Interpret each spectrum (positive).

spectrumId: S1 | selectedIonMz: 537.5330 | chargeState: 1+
281.295|36% [C18H37N2+] 282.278|100% [C18H36NO+] 283.282|22% 299.305|22% [C18H39N2O+] 300.310|6% 537.536|5% [precursor]
Interpretation: [M+H]+ of C34H68N2O2; a weak lead is N-[2-(hexadecanoylamino)ethyl]hexadecanamide, CCCCCCCCCCCCCCCC(=O)NCCNC(=O)CCCCCCCCCCCCCCC or something close to it. Likely class: Fatty Acyls. Estimated probability 0.68. Retention 455 s.
Possible structures for C34H68N2O2 [M+H]+ (probability): N-[2-(hexadecanoylamino)ethyl]hexadecanamide, CCCCCCCCCCCCCCCC(=O)NCCNC(=O)CCCCCCCCCCCCCCC, p=68%; none of these, p=32%

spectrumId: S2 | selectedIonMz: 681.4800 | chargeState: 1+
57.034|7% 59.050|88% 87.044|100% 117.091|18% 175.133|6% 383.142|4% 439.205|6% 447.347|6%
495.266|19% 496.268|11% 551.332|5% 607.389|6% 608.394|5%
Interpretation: Low-mass fragments fit 87.044 C4H7O2+, 59.050 C3H7O+, 57.034 C3H5O+. Formula candidates: C36H65N4O8+, score 0.33. Retention 456 s.

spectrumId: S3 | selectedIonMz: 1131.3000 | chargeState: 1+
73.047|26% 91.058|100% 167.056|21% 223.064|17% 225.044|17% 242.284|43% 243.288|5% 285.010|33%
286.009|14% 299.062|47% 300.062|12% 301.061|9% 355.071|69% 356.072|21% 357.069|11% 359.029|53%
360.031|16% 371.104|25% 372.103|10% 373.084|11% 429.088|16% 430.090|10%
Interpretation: Reads as siloxane background ion. Estimated probability 0.95. Retention 459 s.

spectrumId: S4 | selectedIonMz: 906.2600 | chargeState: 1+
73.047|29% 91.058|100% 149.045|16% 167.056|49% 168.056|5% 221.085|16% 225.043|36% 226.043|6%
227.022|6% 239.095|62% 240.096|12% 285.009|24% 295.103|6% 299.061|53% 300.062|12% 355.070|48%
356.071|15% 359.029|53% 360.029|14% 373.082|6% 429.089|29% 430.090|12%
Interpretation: Reads as siloxane background ion. Estimated probability 0.95. Retention 461 s.

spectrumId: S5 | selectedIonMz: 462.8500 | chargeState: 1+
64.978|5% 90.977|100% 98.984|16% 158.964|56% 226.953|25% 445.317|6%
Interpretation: Likely salt cluster ion: C4H8O10Cl2Na6K+. Estimated probability 0.87. Retention 462 s.

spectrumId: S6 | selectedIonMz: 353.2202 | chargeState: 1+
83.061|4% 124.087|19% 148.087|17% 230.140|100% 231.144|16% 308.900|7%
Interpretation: Likely magnesium adduct ion: MgC13H35N3O4S+. Estimated probability 0.71. Retention 463 s.

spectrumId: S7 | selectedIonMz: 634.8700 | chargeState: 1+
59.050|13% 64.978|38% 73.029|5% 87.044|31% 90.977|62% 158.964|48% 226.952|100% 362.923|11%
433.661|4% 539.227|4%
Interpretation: Reads as inorganic or metal-containing ion. Estimated probability 0.80. Retention 463 s.

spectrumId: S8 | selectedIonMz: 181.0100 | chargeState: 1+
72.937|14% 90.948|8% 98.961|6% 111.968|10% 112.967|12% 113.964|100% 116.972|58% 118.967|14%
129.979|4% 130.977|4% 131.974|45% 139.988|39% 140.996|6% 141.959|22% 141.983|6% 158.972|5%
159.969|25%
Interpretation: Reads as inorganic or metal-containing ion. Estimated probability 0.80. Retention 464 s.

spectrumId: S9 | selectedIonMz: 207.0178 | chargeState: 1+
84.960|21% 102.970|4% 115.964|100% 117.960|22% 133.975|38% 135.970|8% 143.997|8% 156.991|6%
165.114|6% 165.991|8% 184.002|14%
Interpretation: Reads as inorganic or metal-containing ion. Estimated probability 0.80. Retention 464 s.

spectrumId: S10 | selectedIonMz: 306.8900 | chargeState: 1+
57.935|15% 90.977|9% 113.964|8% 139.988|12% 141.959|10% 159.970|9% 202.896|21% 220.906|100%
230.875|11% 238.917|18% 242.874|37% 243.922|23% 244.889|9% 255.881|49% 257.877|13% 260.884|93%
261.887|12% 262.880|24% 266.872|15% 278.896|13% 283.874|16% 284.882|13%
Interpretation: Reads as inorganic or metal-containing ion. Estimated probability 0.80. Retention 464 s.

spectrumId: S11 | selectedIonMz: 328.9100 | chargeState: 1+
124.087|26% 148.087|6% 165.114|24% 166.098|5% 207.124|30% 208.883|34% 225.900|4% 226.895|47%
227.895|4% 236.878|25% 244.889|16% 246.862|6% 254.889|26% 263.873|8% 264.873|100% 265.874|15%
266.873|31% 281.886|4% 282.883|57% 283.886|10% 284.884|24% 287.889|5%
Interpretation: Reads as inorganic or metal-containing ion. Estimated probability 0.80. Retention 466 s.

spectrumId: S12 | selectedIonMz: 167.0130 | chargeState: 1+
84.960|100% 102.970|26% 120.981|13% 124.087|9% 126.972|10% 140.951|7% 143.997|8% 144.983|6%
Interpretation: Reads as inorganic or metal-containing ion. Estimated probability 0.80. Retention 466 s.

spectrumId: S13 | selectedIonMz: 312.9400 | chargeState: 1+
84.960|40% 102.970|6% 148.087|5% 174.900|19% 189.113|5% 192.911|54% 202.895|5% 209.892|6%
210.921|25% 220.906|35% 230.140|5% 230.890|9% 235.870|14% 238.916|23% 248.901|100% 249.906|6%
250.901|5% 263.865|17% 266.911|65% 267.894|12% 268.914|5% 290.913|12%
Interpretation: Reads as inorganic or metal-containing ion. Estimated probability 0.80. Retention 468 s.

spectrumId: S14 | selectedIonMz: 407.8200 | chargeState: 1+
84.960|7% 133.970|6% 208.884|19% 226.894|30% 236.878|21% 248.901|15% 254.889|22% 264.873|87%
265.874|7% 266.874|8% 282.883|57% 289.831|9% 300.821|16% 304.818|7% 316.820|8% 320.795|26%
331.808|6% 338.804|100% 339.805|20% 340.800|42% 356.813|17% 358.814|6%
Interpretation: Reads as inorganic or metal-containing ion. Estimated probability 0.80. Retention 469 s.

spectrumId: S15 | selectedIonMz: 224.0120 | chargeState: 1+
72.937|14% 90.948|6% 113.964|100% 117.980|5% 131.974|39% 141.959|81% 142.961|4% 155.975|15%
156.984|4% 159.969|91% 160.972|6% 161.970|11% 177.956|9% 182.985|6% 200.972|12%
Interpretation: Reads as inorganic or metal-containing ion. Estimated probability 0.80. Retention 470 s.

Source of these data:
Acquired on: Q Exactive
Sample: run type: blank; method: Q Exactive, Vanquish, DDA, positive mode
Data set: cyclic peptide 94NPD2 - positive mode
Tags: gnps
